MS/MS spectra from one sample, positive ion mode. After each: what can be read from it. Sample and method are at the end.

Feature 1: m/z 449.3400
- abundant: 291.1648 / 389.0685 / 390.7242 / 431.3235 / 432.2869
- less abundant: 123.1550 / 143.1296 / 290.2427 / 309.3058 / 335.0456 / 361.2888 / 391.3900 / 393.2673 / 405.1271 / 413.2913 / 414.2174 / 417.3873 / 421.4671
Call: Tentative composition C26H45N2O4+. A better scan would help confirm this. RT = 13.3 min

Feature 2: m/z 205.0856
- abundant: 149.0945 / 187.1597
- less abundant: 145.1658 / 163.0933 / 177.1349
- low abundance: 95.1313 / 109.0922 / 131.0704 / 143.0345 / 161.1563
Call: Tentative composition C12H13O3+. A better scan would help confirm this. Much of the strong signal is not assigned to this ion. RT = 13.4 min

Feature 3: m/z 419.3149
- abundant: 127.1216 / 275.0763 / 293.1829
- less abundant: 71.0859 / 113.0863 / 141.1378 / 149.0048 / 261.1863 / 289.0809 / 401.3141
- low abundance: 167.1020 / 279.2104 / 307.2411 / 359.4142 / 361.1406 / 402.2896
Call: The ion is C26H43O4+. A better scan would help confirm this. Much of the strong signal is not assigned to this ion. RT = 13.4 min

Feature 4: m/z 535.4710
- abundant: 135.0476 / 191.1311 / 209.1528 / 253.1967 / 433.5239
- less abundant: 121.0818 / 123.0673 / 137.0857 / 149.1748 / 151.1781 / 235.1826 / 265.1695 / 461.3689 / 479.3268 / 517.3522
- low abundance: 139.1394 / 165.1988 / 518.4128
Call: Tentative composition C34H63O4+. RT = 13.7 min.
Peak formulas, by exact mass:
209.1528 = C13H21O2+
253.1967 = C19H25+

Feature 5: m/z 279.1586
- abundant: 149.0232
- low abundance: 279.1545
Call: C16H23O4+; most likely C16H22O4 as [M+H]+. No structure assigned. Likely class: Benzene and substituted derivatives. (p = 0.85). RT = 13.7 min.
Possible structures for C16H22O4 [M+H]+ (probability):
Dibutyl phthalate, CCCCOC(=O)c1ccccc1C(=O)OCCCC 0.34
Diisobutyl phthalate, CC(C)COC(=O)c1ccccc1C(=O)OCC(C)C 0.05
Octyl hydrogen phthalate, CCCCCCCCOC(=O)c1ccccc1C(=O)O 0.04
not listed 0.57
Peak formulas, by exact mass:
149.0232 = C8H5O3+ loss of C8H18O

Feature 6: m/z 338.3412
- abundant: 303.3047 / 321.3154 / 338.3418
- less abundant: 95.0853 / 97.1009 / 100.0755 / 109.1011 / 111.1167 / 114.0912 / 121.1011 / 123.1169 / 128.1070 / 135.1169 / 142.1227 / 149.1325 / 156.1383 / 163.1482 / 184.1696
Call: A weak lead: FA 22:1 amide, C22H43NO, [M+H]+. (p = 0.59). RT = 13.7 min.
Peak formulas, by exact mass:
95.0853 = C7H11+
97.1009 = C7H13+
100.0755 = C5H10NO+
109.1011 = C8H13+
111.1167 = C8H15+
114.0912 = C6H12NO+
121.1011 = C9H13+
123.1169 = C9H15+
128.1070 = C7H14NO+
135.1169 = C10H15+
142.1227 = C8H16NO+ loss of C14H28
149.1325 = C11H17+ loss of C11H27NO
156.1383 = C9H18NO+ loss of C13H26
163.1482 = C12H19+ loss of C10H25NO
184.1696 = C11H22NO+ loss of C11H22
303.3047 = C22H39+ loss of H2O + NH3
321.3154 = C22H41O+ loss of NH3
338.3418 = C22H44NO+ (precursor)

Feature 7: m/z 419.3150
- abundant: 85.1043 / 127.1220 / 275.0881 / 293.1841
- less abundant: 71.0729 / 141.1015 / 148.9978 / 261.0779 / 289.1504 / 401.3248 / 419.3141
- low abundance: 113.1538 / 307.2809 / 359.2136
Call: Tentative composition C26H43O4+. A better scan would help confirm this. Much of the strong signal is not assigned to this ion. RT = 13.8 min

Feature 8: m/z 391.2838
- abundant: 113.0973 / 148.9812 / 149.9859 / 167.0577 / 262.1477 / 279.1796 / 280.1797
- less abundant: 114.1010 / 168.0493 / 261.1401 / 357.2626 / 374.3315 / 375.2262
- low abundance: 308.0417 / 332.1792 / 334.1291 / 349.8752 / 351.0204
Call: Tentative composition C24H39O4+. A better scan would help confirm this. Much of the strong signal is not assigned to this ion. RT = 13.9 min

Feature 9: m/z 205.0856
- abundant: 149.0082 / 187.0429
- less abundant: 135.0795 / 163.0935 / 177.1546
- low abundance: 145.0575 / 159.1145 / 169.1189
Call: The ion is C12H13O3+. A better scan would help confirm this. Much of the strong signal is not assigned to this ion. RT = 13.9 min

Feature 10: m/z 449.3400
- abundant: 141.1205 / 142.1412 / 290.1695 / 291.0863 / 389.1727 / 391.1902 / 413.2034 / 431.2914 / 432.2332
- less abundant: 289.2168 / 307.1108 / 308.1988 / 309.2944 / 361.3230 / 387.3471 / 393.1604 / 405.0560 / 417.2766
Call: Tentative composition C26H45N2O4+. A better scan would help confirm this. Much of the strong signal is not assigned to this ion. RT = 14.0 min

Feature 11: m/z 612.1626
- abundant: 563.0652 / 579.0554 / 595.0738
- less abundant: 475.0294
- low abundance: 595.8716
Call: Likely siloxane background ion. A better scan would help confirm this. (p = 0.93). RT = 14.1 min

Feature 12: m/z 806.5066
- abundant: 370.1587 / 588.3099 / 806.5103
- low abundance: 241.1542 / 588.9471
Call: C48H69N3NaO6+; most likely C48H69N3O6 as [M+Na]+. No structure assigned. Likely class: Benzene and substituted derivatives. A better scan would help confirm this. (p = 0.75). RT = 14.2 min.
Possible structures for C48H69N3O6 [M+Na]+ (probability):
Irganox 3114, CC(C)(C)c1cc(Cn2c(=O)n(Cc3cc(C(C)(C)C)c(O)c(C(C)(C)C)c3)c(=O)n(Cc3cc(C(C)(C)C)c(O)c(C(C)(C)C)c3)c2=O)cc(C(C)(C)C)c1O 0.30
not listed 0.70

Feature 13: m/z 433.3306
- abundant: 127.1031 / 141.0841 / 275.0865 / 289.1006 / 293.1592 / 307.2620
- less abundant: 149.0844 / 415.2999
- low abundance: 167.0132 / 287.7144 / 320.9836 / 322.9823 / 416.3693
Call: Tentative composition C27H45O4+. A better scan would help confirm this. Much of the strong signal is not assigned to this ion. RT = 14.3 min

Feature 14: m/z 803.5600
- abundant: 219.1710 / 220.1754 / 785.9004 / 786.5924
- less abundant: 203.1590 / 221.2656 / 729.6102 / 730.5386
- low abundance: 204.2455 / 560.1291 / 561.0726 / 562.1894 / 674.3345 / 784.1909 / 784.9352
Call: Tentative composition C48H73N4O6+. What was isolated is the M+2 isotope of that ion. RT = 14.4 min

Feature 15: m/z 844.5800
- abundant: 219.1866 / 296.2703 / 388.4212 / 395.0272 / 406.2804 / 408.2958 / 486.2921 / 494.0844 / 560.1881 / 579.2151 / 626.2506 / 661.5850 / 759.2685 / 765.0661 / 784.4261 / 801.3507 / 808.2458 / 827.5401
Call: Tentative composition C49H83NO8P+. A better scan would help confirm this. RT = 14.4 min

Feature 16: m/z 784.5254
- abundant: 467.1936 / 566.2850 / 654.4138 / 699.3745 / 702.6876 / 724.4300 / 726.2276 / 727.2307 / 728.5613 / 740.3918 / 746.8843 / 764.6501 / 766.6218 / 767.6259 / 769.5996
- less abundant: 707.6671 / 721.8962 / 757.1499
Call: Tentative composition C48H70N3O6+. This ion alone may not settle the call. Much of the strong signal is not assigned to this ion. RT = 14.5 min

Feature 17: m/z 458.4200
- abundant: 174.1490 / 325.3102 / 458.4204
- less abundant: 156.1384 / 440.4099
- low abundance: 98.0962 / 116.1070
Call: Tentative composition C27H56NO4+. A better scan would help confirm this. (p = 0.90). RT = 14.5 min.
Peak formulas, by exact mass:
156.1384 = C9H18NO+
174.1490 = C9H20NO2+
325.3102 = C21H41O2+ loss of C6H15NO2
440.4099 = C27H54NO3+ loss of H2O
458.4204 = C27H56NO4+ (precursor)

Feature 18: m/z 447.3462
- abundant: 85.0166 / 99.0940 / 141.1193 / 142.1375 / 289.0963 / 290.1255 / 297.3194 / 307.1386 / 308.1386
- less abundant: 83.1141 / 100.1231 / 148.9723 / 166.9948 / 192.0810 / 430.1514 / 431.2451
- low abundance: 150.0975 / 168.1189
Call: Tentative composition C28H47O4+. A better scan would help confirm this. Much of the strong signal is not assigned to this ion. RT = 14.7 min

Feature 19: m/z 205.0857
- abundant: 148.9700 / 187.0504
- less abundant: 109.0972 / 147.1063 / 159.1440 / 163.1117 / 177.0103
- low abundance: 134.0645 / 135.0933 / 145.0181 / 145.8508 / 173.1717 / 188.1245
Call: Tentative composition C12H13O3+. A better scan would help confirm this. Much of the strong signal is not assigned to this ion. RT = 14.7 min

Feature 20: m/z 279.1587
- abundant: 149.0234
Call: C16H23O4+; most likely C16H22O4 as [M+H]+. No structure assigned. Likely class: Benzene and substituted derivatives. (p = 0.85). RT = 14.8 min.
Possible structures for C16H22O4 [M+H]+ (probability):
Dibutyl phthalate, CCCCOC(=O)c1ccccc1C(=O)OCCCC 0.30
Diisobutyl phthalate, CC(C)COC(=O)c1ccccc1C(=O)OCC(C)C 0.05
Octyl hydrogen phthalate, CCCCCCCCOC(=O)c1ccccc1C(=O)O 0.05
not listed 0.60
Peak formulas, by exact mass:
149.0234 = C8H5O3+ loss of C8H18O

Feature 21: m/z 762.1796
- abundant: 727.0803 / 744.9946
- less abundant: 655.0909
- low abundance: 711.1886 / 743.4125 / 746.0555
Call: Likely siloxane background ion. A better scan would help confirm this. (p = 0.93). RT = 14.8 min

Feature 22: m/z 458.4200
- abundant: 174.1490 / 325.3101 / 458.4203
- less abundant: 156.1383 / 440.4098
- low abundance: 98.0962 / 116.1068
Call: Tentative composition C27H56NO4+. A better scan would help confirm this. (p = 0.89). RT = 14.9 min.
Peak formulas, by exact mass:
156.1383 = C9H18NO+
174.1490 = C9H20NO2+
325.3101 = C21H41O2+ loss of C6H15NO2
440.4098 = C27H54NO3+ loss of H2O
458.4203 = C27H56NO4+ (precursor)

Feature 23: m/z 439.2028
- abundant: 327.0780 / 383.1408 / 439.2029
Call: C26H32O4P+; most likely C26H31O4P as [M+H]+. No structure assigned. (p = 0.78). RT = 15.0 min.
Possible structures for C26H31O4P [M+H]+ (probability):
bis(4-tert-butylphenyl) phenyl phosphate, CC(C)(C)c1ccc(OP(=O)(Oc2ccccc2)Oc2ccc(C(C)(C)C)cc2)cc1 0.30
bis(2-tert-butylphenyl) phenyl phosphate, CC(C)(C)c1ccccc1OP(=O)(Oc1ccccc1)Oc1ccccc1C(C)(C)C 0.12
(2,4-ditert-butylphenyl) diphenyl phosphate, CC(C)(C)c1ccc(OP(=O)(Oc2ccccc2)Oc2ccccc2)c(C(C)(C)C)c1 0.03
not listed 0.55
Peak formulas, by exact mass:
327.0780 = C18H16O4P+ loss of C8H16
383.1408 = C22H24O4P+ loss of C4H8
439.2029 = C26H32O4P+ (precursor)

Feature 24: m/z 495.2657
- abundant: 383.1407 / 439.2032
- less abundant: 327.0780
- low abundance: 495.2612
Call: [M+H]+ of C30H39O4P; best candidate, uncertain: tris(4-tert-butylphenyl) phosphate, CC(C)(C)c1ccc(OP(=O)(Oc2ccc(C(C)(C)C)cc2)Oc2ccc(C(C)(C)C)cc2)cc1. Likely class: Organic phosphoric acids and derivatives. (p = 0.53). RT = 15.0 min.
Possible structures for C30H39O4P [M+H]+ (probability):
tris(4-tert-butylphenyl) phosphate, CC(C)(C)c1ccc(OP(=O)(Oc2ccc(C(C)(C)C)cc2)Oc2ccc(C(C)(C)C)cc2)cc1 0.53
Tris(tert-butylphenyl) phosphate, CC(C)(C)c1ccccc1OP(=O)(Oc1ccccc1C(C)(C)C)Oc1ccccc1C(C)(C)C 0.09
tris[4-(2-methylpropyl)phenyl] phosphate, CC(C)Cc1ccc(OP(=O)(Oc2ccc(CC(C)C)cc2)Oc2ccc(CC(C)C)cc2)cc1 0.06
not listed 0.32
Peak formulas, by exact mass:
327.0780 = C18H16O4P+ loss of C12H24
383.1407 = C22H24O4P+ loss of C8H16
439.2032 = C26H32O4P+ loss of C4H8
495.2612 = C30H40O4P+ (precursor)

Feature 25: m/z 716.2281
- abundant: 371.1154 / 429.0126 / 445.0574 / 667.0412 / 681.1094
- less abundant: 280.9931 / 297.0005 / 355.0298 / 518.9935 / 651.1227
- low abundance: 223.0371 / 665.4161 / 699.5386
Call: Likely siloxane background ion. A better scan would help confirm this. (p = 0.93). RT = 15.2 min

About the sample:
Organism or sample type: Homo sapiens
Acquired on: LTQ Velos ETD
Material: cerebrospinal fluid
Clinical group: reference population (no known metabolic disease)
Method: lipidomics LC-MS/MS positive mode
Project: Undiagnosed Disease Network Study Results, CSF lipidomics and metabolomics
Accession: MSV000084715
